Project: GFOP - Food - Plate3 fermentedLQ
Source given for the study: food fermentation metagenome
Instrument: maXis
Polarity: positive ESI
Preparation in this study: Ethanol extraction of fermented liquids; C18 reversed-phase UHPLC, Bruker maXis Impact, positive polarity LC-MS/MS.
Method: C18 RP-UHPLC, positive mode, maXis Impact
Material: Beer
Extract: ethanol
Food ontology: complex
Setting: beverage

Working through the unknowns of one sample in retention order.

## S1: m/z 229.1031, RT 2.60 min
125.073; I=36 (C6H9N2O+) / 153.106; I=10 / 158.099; I=5 / 181.099; I=100 (C9H13N2O2+ (loss of CH4S)) / 182.103; I=7
Tentatively cyclo(methionylpropyl), CSCCC1NC(=O)C2CCCN2C1=O or a related isomer (C10H16N2O2S, [M+H]+).
Possible structures for C10H16N2O2S [M+H]+ (probability): cyclo(methionylpropyl), CSCCC1NC(=O)C2CCCN2C1=O (0.60); something else (0.40)

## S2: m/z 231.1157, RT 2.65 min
105.072; I=4 / 118.065; I=5 (C8H8N+) / 125.072; I=13 (C6H9N2O+) / 130.068; I=20 (C9H8N+) / 131.071; I=4 / 143.074; I=48 / 144.081; I=12 / 146.061; I=11 (C9H8NO+ (loss of C4H7NO)) / 153.101; I=3 / 154.067; I=12 (C11H8N+ (loss of C2H7NO2)) / 155.073; I=5 / 156.084; I=17 / 157.090; I=18 / 158.099; I=100 (C11H12N+ (loss of C2H3NO2)) / 159.102; I=14 / 168.083; I=33 (C12H10N+ (loss of CH5NO2)) / 169.087; I=7 / 170.099; I=3 / 181.100; I=27 (C9H13N2O2+ (loss of C4H2)) / 182.086; I=16 / 185.109; I=3 / 188.067; I=3 / 196.078; I=4 / 211.090; I=6 / 214.091; I=3
Likely Tetrahydroharman-3-carboxylic acid, CC1NC(C(=O)O)Cc2c1[nH]c1ccccc21 or a close isomer (C13H14N2O2, [M+H]+). Likely class: Harmala alkaloids.
Possible structures for C13H14N2O2 [M+H]+ (probability): Tetrahydroharman-3-carboxylic acid, CC1NC(C(=O)O)Cc2c1[nH]c1ccccc21 (0.42); something else (0.58)

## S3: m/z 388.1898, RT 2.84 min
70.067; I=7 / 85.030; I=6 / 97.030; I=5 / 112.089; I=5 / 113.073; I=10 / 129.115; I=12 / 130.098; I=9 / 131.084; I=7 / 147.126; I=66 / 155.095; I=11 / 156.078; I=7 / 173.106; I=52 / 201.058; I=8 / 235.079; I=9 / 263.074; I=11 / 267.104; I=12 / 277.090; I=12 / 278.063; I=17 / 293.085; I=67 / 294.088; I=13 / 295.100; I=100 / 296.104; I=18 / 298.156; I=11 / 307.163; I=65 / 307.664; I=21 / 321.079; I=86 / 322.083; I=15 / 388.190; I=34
By mass alone: 147.126 C5H15N4O+, 113.073 C5H9N2O+, 85.030 C4H5O2+.

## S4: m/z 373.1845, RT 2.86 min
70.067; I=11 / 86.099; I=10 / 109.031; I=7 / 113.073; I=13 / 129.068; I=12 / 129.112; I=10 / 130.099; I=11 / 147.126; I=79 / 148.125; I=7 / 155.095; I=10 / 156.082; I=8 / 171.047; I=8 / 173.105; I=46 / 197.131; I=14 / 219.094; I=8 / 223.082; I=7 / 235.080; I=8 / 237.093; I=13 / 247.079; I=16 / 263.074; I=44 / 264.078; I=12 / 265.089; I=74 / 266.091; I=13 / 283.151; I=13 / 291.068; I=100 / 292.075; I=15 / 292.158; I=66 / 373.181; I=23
By mass alone: 147.126 C5H15N4O+, 113.073 C5H9N2O+.

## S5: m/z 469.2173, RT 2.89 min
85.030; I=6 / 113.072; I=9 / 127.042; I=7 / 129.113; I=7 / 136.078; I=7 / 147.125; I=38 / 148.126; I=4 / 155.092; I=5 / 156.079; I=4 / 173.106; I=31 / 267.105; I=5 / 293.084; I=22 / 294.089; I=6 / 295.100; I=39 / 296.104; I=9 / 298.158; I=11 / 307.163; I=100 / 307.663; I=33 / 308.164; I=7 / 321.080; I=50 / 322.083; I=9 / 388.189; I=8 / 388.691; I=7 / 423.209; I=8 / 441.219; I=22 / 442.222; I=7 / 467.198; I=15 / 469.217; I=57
Precursor loses C6H10O5 to 307.163. By mass alone: 147.125 C5H15N4O+, 129.113 C5H13N4+, 113.072 C5H9N2O+, 85.030 C4H5O2+.

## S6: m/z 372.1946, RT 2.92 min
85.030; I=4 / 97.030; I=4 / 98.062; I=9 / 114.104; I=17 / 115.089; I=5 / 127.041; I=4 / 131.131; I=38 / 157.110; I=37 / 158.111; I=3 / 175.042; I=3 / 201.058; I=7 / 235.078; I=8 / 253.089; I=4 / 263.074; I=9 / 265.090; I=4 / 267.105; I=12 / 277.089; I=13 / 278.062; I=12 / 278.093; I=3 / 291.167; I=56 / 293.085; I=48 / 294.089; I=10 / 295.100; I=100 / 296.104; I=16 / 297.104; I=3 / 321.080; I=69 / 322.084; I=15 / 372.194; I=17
By mass alone: 131.131 C5H15N4+, 98.062 C5H8NO+.

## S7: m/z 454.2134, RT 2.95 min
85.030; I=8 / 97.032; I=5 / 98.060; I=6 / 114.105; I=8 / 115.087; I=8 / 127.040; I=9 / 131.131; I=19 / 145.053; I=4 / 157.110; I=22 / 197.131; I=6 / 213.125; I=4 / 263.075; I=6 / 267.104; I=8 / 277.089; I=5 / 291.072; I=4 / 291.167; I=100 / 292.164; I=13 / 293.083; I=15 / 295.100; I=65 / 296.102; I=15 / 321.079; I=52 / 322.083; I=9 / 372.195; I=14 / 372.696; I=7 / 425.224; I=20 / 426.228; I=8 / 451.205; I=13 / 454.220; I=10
By mass alone: 131.131 C5H15N4+, 115.087 C5H11N2O+, 85.030 C4H5O2+.

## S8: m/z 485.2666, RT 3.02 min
86.099; I=17 / 110.070; I=8 / 113.071; I=8 (C5H9N2O+) / 116.074; I=11 / 129.064; I=6 / 129.104; I=12 (C6H13N2O+) / 131.085; I=9 (C10H11+) / 132.104; I=18 (C6H14NO2+) / 136.076; I=14 (C8H10NO+) / 147.079; I=11 (C5H11N2O3+) / 147.126; I=23 / 156.081; I=10 (C11H10N+) / 173.105; I=23 (C6H13N4O2+) / 193.054; I=8 / 197.130; I=14 (C10H17N2O2+) / 217.137; I=8 (C13H17N2O+) / 243.136; I=22 (C11H19N2O4+) / 307.103; I=9 / 313.162; I=12 (C11H25N2O8+) / 322.168; I=100 (C17H24NO5+) / 322.671; I=28 / 323.098; I=9 / 325.110; I=21 / 351.093; I=40 / 352.097; I=9 / 453.215; I=7 / 471.228; I=23 / 483.223; I=8
Ion formula probably C22H37N4O8+. This scan alone may not settle the call.
Possible structures for C11H18N2O4 [2M+H]+ (probability): Pyroglutamylleucine, CC(C)CC(NC(=O)C1CCC(=O)N1)C(=O)O (0.30); CC(C)CC1NC(=O)C(CCC(=O)O)NC1=O (0.07); PyroglutamylIsoleucine, CCC(C)C(NC(=O)C1CCC(=O)N1)C(=O)O (0.04); something else (0.59)
